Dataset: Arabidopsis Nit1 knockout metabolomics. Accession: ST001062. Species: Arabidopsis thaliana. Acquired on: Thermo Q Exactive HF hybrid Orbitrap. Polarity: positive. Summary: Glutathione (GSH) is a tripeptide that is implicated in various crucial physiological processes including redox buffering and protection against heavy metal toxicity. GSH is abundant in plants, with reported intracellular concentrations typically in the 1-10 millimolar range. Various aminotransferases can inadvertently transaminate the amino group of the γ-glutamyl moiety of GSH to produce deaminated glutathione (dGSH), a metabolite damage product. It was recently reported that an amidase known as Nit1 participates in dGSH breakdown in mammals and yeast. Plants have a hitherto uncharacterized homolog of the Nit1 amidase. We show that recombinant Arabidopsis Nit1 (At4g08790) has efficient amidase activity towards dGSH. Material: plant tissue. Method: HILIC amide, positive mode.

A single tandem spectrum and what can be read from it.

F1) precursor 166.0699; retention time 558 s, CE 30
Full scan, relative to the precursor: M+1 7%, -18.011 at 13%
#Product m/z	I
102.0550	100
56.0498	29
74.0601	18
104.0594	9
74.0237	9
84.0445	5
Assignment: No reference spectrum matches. No confident formula. By mass alone: 102.0550 C4H8NO2+, 74.0601 C3H8NO+, 74.0237 C2H4NO2+, 56.0498 C3H6N+.
